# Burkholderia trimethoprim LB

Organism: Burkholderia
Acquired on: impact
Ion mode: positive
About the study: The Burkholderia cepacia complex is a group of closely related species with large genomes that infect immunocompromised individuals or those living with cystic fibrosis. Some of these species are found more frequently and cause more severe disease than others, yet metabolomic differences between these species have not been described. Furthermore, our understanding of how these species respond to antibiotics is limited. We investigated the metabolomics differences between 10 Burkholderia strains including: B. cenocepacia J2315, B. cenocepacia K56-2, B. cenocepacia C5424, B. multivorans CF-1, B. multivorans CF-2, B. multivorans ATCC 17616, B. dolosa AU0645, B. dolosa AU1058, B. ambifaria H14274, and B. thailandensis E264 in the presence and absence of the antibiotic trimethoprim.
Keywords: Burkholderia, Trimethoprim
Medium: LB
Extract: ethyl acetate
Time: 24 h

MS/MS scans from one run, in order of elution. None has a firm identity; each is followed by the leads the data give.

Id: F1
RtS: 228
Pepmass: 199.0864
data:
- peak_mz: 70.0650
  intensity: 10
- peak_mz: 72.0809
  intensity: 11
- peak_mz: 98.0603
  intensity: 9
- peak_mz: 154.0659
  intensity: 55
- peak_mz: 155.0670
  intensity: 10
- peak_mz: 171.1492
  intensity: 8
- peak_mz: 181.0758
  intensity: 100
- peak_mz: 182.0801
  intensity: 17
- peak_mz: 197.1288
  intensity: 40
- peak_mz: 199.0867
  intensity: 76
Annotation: Ion C12H11N2O+, likely [M+H]+ of C12H10N2O; structure open.

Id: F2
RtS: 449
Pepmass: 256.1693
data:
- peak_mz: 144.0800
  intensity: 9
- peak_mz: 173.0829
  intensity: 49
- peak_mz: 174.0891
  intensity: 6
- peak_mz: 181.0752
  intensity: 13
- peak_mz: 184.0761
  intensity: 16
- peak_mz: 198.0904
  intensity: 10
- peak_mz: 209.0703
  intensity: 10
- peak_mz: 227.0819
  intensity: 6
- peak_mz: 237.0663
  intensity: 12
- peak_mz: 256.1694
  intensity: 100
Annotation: Formula candidates: C17H22NO+, score 0.89. The first would be C17H21NO as [M+H]+. If C17H22NO+: fragments: 198.0904 C13H12NO+, 184.0761 C12H10NO+, 144.0800 C10H10N+.

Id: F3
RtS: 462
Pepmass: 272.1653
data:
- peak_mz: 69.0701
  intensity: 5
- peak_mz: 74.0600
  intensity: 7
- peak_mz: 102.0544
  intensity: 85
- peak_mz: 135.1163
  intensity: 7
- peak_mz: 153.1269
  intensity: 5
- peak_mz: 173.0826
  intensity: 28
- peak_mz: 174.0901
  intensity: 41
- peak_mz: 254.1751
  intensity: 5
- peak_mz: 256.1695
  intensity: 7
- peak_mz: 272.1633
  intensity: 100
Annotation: Ion C17H22NO2+, likely [M+H]+ of C17H21NO2; structure open. This scan alone may not settle the call.
Assigned peaks: 69.0701 C5H9+ | 74.0600 C3H8NO+ | 102.0544 C4H8NO2+ | 135.1163 C10H15+ | 153.1269 C10H17O+ | 173.0826 C11H11NO+• | 174.0901 C11H12NO+ | 272.1633 precursor
Candidates for C17H21NO2 [M+H]+, with the chance of each: CCCCCC(=O)Cc1cc(=O)c2ccccc2n1C (in silico) (0.08) | Cc1c(CC=CCCCCO)[nH]c2ccccc2c1=O (in silico) (0.04) | other (0.88)

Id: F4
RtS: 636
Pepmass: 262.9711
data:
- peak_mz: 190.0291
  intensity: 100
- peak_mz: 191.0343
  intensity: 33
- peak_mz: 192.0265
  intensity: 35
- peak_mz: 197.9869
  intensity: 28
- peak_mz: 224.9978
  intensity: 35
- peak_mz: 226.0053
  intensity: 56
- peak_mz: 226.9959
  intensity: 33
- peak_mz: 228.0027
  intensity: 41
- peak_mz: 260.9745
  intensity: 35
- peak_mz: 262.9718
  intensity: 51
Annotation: Ion formula probably C10H8Cl3N2+. What was isolated is the M+2 isotope of that ion.

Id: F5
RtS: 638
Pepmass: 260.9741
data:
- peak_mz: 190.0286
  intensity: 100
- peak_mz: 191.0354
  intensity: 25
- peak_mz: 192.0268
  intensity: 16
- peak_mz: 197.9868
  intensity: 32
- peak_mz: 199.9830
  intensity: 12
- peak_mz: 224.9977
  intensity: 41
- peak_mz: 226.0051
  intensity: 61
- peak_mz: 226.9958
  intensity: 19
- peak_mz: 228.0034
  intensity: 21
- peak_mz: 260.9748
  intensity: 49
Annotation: Ion C10H8Cl3N2+, likely [M+H]+ of C10H7Cl3N2; structure open.

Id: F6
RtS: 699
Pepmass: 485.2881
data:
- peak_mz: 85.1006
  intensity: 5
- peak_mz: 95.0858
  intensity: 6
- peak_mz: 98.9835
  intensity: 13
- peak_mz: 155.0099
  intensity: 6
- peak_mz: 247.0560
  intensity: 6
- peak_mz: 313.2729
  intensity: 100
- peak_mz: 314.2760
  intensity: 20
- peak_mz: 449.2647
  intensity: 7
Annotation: Likely the lipid LPG 16:0 (C22H45O9P, [M+H]+).
Assigned peaks: 85.1006 C6H13+ | 95.0858 C7H11+ | 98.9835 H4O4P+ | 155.0099 C3H8O5P+ | 247.0560 C6H16O8P+ | 313.2729 C19H37O3+ | 449.2647 C22H42O7P+

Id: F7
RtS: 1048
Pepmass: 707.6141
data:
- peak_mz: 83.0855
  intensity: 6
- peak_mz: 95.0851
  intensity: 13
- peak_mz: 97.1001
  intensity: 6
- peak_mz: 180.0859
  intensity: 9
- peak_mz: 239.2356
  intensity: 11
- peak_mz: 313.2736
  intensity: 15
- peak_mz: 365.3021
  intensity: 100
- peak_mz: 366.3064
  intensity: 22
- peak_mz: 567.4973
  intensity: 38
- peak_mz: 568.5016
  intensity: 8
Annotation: By mass alone: 97.1001 C7H13+, 95.0851 C7H11+, 83.0855 C6H11+.
